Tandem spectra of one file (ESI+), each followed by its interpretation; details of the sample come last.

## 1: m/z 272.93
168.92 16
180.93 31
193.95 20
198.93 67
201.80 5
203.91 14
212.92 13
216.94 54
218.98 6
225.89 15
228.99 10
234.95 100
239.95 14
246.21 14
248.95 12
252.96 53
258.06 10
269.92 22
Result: Reads as inorganic or metal-containing ion. RT 3.7 min.

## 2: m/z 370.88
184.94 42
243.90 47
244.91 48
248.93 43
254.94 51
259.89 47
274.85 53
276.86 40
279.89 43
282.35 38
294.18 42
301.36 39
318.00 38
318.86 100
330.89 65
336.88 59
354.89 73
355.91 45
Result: Reads as inorganic or metal-containing ion. RT 4.0 min.

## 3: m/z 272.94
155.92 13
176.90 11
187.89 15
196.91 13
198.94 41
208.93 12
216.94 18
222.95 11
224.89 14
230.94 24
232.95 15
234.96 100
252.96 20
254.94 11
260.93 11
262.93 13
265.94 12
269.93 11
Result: Reads as inorganic or metal-containing ion. RT 4.1 min.

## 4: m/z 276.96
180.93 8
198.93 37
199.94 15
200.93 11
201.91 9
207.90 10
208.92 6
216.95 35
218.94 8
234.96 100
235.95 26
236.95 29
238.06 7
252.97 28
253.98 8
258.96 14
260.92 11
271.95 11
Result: Reads as inorganic or metal-containing ion. RT 4.2 min.

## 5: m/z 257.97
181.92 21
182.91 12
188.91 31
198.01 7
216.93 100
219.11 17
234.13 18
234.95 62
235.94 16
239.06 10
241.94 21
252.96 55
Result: Reads as inorganic or metal-containing ion. RT 4.6 min.

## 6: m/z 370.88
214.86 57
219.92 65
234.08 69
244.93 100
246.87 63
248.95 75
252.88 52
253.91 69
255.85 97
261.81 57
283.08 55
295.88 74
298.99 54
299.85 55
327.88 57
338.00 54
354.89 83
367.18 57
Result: Reads as inorganic or metal-containing ion. RT 4.8 min.

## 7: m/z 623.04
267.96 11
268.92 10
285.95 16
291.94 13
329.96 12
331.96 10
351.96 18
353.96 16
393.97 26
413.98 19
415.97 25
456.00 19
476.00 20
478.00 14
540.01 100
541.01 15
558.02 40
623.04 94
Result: Reads as inorganic or metal-containing ion. RT 7.2 min.

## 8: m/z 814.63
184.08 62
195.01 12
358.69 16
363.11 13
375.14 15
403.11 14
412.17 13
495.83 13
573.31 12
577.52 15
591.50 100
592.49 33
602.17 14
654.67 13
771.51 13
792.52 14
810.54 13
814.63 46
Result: Best ion formula, uncertain: C46H89NO8P+. This scan alone may not settle the call. RT 7.7 min.

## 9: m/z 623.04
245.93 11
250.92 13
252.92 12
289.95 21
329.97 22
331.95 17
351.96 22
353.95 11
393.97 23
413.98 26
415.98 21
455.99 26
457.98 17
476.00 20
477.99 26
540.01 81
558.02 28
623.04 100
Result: Reads as inorganic or metal-containing ion. RT 8.1 min.

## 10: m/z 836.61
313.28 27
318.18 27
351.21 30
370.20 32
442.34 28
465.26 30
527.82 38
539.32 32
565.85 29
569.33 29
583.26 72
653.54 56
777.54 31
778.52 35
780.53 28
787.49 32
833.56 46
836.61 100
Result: Best ion formula, uncertain: C46H88NNaO8P+. This ion alone may not settle the call. RT 8.1 min.

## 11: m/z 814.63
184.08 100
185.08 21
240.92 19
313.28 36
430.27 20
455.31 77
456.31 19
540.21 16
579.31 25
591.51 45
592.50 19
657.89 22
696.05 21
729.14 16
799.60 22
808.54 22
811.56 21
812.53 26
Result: Best ion formula, uncertain: C46H89NO8P+. RT 8.5 min.

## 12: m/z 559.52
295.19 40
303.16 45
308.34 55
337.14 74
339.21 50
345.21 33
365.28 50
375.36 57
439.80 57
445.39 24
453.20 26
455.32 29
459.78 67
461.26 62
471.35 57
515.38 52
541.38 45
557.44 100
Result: Best ion formula, uncertain: C34H68N2NaO2+. This ion alone may not settle the call. RT 11.8 min.

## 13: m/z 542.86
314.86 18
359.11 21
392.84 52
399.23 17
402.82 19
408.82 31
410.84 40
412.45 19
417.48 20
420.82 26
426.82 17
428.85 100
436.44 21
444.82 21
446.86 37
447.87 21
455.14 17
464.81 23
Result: Reads as inorganic or metal-containing ion. RT 12.6 min.

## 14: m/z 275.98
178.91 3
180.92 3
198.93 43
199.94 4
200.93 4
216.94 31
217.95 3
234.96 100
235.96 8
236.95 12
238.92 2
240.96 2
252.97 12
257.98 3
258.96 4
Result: Reads as inorganic or metal-containing ion. RT 12.7 min.

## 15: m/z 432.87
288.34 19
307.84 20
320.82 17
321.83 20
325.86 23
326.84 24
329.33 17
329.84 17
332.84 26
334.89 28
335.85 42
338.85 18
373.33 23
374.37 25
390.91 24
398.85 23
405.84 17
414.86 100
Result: Reads as inorganic or metal-containing ion. RT 12.7 min.

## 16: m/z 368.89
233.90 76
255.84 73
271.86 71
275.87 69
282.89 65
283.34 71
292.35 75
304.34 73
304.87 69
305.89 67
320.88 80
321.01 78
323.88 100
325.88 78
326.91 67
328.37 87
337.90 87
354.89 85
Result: Reads as inorganic or metal-containing ion. RT 12.8 min.

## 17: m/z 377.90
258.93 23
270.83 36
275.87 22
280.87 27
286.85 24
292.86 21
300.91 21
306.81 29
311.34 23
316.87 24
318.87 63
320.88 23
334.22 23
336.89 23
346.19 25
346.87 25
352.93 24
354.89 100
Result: Reads as inorganic or metal-containing ion. RT 12.8 min.

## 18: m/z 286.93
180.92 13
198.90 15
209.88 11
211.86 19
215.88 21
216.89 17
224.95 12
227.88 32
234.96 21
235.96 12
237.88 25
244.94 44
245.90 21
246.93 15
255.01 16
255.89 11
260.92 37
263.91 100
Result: Reads as inorganic or metal-containing ion. RT 13.0 min.

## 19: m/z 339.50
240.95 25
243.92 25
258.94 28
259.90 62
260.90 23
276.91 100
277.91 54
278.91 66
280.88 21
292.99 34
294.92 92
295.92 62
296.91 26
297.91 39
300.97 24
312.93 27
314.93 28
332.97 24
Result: Reads as inorganic or metal-containing ion. RT 13.0 min.

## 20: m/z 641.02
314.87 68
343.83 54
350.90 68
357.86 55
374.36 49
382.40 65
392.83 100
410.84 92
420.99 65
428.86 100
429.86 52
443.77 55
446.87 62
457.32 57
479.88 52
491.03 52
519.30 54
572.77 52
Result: Reads as inorganic or metal-containing ion. RT 13.2 min.

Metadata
Source: Cyanobacteria
MS platform: microTOF LC
Study design: Extracts of freshwater cyanobacteria strains from a culture collection were profiled by LC-MS. Crude extracts and selected fractions (75% and 100% MeOH) after C8 chromatography were analysed. No explicit comparison is designed.
Preparation in this study: Crude extracts and 75% and 100% MeOH fractions after C8 chromatography; analysed by LC-MS on a microTOF LC instrument.
Setting: freshwater
Method: microTOF LC
Material: culture extract
Study: Freshwater Cyanobacteria Crudes and Fractions University of Hawaii at Manoa
